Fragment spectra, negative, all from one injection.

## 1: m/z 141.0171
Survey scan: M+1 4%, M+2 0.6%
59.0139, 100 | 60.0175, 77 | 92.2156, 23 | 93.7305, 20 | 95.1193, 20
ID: Best ion formula, uncertain: C4H6NaO4-. This ion alone may not settle the call. Much of the strong signal is not assigned to this ion. RT 12.4 min. Energy setting: 77.

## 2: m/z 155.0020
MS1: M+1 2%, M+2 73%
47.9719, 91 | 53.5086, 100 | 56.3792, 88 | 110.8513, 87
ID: Best ion formula, uncertain: C3H7O5S-. A better scan would help confirm this. Much of the strong signal is not assigned to this ion. RT 12.4 min. Energy setting: 77.

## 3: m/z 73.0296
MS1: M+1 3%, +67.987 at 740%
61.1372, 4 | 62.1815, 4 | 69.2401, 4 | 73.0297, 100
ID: Best ion formula, uncertain: C3H5O2-. A better scan would help confirm this. RT 12.4 min. Energy setting: 77.

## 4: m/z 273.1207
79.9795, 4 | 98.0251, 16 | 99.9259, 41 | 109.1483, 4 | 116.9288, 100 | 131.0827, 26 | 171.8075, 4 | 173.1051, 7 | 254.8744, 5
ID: Best ion formula, uncertain: C10H17N4O5-. Much of the strong signal is not assigned to this ion. The spectrum may be mixed. RT 12.4 min. Energy setting: 77.

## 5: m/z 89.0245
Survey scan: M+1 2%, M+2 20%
43.0190, 57 C2H3O- loss of CH2O2 | 68.4307, 13 | 85.4570, 12 | 89.0246, 100 C3H5O3- (precursor)
ID: The ion is C3H5O3-. A better scan would help confirm this. (p = 0.98). RT 12.4 min. Energy setting: 77.

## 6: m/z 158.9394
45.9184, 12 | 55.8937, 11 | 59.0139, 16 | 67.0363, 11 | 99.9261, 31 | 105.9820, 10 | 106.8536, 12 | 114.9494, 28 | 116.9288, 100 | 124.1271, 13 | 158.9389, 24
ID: Reads as metal adduct ion. (p = 0.82). RT 12.4 min. Energy setting: 77.

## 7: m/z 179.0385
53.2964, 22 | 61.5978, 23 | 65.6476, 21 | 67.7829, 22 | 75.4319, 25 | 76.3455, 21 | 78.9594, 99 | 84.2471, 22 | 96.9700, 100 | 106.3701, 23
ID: Reads as inorganic or metal-containing ion. A better scan would help confirm this. (p = 0.78) The spectrum may be mixed. RT 12.4 min. Energy setting: 77.

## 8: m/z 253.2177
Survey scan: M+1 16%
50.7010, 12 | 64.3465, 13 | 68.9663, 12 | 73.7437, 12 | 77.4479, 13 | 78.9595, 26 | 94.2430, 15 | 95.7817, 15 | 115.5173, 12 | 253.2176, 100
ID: The ion is C16H29O2-. A better scan would help confirm this. Much of the strong signal is not assigned to this ion. RT 12.4 min. Energy setting: 77.

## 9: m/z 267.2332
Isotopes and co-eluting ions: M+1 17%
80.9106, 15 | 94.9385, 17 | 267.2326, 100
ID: Best ion formula, uncertain: C17H31O2-. A better scan would help confirm this. RT 12.4 min. Energy setting: 77.

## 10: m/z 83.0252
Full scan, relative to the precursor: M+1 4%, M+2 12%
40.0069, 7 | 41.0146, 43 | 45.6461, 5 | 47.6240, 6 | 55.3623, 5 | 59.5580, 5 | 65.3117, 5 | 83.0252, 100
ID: C3H3N2O-; most likely C3H4N2O as [M-H]-. No structure assigned. (p = 0.98). RT 12.5 min. Energy setting: 77.
Possible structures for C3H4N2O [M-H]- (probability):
  45% N-cyanoacetamide, CC(=O)NC#N
  55% other

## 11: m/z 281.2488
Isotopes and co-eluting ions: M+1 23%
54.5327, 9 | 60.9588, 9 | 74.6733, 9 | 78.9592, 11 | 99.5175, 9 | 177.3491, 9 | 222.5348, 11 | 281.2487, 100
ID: The ion is C18H33O2-. A better scan would help confirm this. RT 12.5 min. Energy setting: 77.

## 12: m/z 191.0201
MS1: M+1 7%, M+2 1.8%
50.6027, 6 | 58.6391, 7 | 85.0294, 44 C4H5O2- | 87.0089, 84 C3H3O3- | 89.2241, 8 | 111.0090, 100 C5H3O3- loss of CH4O4 | 159.5259, 7 | 171.5093, 8
ID: Likely Citric acid, O=C(O)CC(O)(CC(=O)O)C(=O)O or a close isomer (C6H8O7, [M-H]-). Class: Carboxylic acids and derivatives. (p = 0.74). RT 12.5 min. Energy setting: 77.
Possible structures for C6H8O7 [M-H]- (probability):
  39% Citric acid, O=C(O)CC(O)(CC(=O)O)C(=O)O
  4% 2-[(3R)-3,5,5-trihydroxy-2-oxooxolan-3-yl]acetic acid, O=C(O)CC1(O)CC(O)(O)OC1=O
  3% 2-(dioxiran-3-ylmethyl)-2-hydroxybutanedioic acid, O=C(O)CC(O)(CC1OO1)C(=O)O
  54% other

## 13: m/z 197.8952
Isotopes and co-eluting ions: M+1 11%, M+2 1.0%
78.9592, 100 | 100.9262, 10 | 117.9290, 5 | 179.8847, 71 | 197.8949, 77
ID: Reads as inorganic or metal-containing ion. (p = 0.80). RT 12.5 min. Energy setting: 77.

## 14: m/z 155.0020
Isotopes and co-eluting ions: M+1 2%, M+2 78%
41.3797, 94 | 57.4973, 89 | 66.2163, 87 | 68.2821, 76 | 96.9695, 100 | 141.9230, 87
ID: Best ion formula, uncertain: C3H7O5S-. A better scan would help confirm this. Much of the strong signal is not assigned to this ion. RT 12.5 min. Energy setting: 77.

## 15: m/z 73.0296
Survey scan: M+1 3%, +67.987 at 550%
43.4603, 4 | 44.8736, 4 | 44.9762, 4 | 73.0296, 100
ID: The ion is C3H5O2-. A better scan would help confirm this. RT 12.5 min. Energy setting: 77.

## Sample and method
Organism or sample type: Escherichia coli
MS platform: Thermo Orbitrap Exploris 240
Material: bacterial cell pellet
Time: 4 h
Strain: clinical isolate
Dose: 4x MIC
Title: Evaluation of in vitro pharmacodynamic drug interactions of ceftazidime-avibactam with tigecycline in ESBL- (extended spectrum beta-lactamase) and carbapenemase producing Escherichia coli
